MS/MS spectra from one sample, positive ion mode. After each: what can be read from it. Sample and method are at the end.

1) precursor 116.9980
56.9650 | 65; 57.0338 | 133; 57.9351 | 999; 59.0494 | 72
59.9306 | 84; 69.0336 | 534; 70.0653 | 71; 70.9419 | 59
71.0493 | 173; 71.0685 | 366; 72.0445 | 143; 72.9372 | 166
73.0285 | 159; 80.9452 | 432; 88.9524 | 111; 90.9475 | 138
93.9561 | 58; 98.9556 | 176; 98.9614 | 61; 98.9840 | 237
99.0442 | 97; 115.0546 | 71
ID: The ion is C2H6NaO2S+. This ion alone may not settle the call. Observed at 2.6 min.

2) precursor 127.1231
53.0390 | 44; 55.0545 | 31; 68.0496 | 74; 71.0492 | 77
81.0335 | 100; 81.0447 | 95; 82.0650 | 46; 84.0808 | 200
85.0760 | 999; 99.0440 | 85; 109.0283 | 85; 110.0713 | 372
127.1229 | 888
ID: Mass differences fit C3H6 to 85.0760. Peaks explained: 85.0760 C4H9N2+, 84.0808 C5H10N+, 82.0650 C5H8N+, 68.0496 C4H6N+. [M+H]+ of C7H14N2, probably N,N'-Diisopropylcarbodiimide, CC(C)N=C=NC(C)C. Class: Organonitrogen compounds. Observed at 2.6 min.
Ranked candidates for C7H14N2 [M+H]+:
- N,N'-Diisopropylcarbodiimide, CC(C)N=C=NC(C)C, p=72%
- not listed, p=28%

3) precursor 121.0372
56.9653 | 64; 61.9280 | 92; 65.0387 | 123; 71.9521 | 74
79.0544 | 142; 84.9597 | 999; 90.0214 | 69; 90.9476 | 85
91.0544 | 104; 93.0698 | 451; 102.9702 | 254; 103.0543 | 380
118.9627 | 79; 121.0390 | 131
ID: No confident formula. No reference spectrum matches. Observed at 2.6 min.

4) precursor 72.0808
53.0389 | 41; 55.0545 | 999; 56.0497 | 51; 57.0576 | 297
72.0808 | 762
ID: Mass differences fit NH3 to 55.0545. Peaks explained: 56.0497 C3H6N+, 55.0545 C4H7+. The ion is C4H10N+. Observed at 2.6 min.

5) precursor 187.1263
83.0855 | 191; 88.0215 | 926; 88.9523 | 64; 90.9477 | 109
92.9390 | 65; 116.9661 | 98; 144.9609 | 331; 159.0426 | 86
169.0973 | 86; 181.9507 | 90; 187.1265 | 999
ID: Fragments with one fitting formula: 83.0855 C6H11+. No confident formula. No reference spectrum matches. Observed at 2.6 min.

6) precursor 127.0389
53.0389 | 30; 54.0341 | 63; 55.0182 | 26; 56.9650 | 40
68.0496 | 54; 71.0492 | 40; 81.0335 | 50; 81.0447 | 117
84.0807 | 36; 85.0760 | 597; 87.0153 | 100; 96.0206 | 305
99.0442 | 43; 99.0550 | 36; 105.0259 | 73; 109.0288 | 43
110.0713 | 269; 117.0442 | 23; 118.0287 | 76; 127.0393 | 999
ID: The ion is C6H7O3+. A better scan would help confirm this. Observed at 2.6 min.

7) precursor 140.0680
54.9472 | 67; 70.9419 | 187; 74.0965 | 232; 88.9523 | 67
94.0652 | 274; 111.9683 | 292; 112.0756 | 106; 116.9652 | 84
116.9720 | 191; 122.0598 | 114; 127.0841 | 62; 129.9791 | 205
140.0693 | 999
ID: Likely inorganic or metal-containing ion. A better scan would help confirm this. Observed at 2.6 min.

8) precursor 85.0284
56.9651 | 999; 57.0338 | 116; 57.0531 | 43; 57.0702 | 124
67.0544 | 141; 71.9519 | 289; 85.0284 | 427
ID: Mass differences fit CO to 57.0338. C4H5O2+; most likely C4H4O2 as [M+H]+. No structure assigned. Observed at 2.6 min.

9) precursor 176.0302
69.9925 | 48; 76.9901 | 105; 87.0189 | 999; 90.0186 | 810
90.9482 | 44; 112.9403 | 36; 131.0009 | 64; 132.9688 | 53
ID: Main product ions: 90.0186 C2H4NO3+, 87.0189 C2H3N2O2+, 69.9925 C2NO2+. C4H6N3O5+; most likely C4H5N3O5 as [M+H]+. No structure assigned. Observed at 2.6 min.
Ranked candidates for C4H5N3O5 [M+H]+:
- 2-(carbamoylcarbamoylamino)-2-oxoacetic acid, NC(=O)NC(=O)NC(=O)C(=O)O, p=46%
- not listed, p=54%

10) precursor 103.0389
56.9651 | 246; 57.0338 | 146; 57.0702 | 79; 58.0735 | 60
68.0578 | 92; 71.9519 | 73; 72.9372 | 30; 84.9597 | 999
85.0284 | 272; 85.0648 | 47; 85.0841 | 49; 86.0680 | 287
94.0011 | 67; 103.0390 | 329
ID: Mass differences fit H2O to 85.0284, CH2O2 to 57.0338. Fragments: 85.0284 C4H5O2+, 57.0338 C3H5O+. C4H7O3+; most likely C4H6O3 as [M+H]+. No structure assigned. Much of the strong signal is not assigned to this ion. Observed at 2.5 min.

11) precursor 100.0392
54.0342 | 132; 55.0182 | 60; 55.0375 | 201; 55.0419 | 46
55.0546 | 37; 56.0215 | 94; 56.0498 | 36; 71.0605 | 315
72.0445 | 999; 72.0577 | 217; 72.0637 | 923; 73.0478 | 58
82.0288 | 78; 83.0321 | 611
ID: Mass differences fit CO to 72.0445, CH2O2 to 54.0342. Fragments: 82.0288 C4H4NO+, 72.0445 C3H6NO+, 55.0182 C3H3O+, 54.0342 C3H4N+. C4H6NO2+; most likely C4H5NO2 as [M+H]+. No structure assigned. Observed at 2.6 min.

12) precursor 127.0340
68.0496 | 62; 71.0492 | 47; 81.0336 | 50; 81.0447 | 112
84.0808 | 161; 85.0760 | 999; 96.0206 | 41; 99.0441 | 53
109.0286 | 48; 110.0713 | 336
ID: Fragments with one fitting formula: 81.0447 C4H5N2+, 68.0496 C4H6N+. No confident formula. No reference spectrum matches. Observed at 2.6 min.

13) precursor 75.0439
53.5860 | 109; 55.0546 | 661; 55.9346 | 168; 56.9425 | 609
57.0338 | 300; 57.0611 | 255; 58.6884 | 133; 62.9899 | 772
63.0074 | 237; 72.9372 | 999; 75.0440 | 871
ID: Mass differences fit H2O to 57.0338. C3H7O2+; most likely C3H6O2 as [M+H]+. No structure assigned. Much of the strong signal is not assigned to this ion. Observed at 2.6 min.

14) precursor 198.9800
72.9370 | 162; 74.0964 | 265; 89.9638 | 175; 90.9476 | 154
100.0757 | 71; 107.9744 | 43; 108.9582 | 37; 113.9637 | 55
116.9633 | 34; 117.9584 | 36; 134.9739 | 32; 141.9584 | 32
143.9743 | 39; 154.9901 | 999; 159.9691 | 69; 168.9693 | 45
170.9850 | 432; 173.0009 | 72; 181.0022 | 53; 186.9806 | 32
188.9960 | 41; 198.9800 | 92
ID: Likely inorganic or metal-containing ion. Observed at 2.6 min.

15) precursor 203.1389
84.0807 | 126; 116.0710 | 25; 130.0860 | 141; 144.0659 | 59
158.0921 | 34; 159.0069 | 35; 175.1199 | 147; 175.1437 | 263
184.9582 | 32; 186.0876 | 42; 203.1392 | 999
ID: Mass differences fit CO to 175.1437, C3H9N to 144.0659. Tentatively N2-acetyl,N6-methyllysine, CNCCCCC(NC(C)=O)C(=O)O (C9H18N2O3, [M+H]+). Class: Carboxylic acids and derivatives. A better scan would help confirm this. Observed at 2.6 min.
Ranked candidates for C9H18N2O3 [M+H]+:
- N2-acetyl,N6-methyllysine, CNCCCCC(NC(C)=O)C(=O)O, p=69%
- not listed, p=31%

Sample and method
Source: Homo sapiens
Method: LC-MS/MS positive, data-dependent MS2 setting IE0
Material: plasma
Study: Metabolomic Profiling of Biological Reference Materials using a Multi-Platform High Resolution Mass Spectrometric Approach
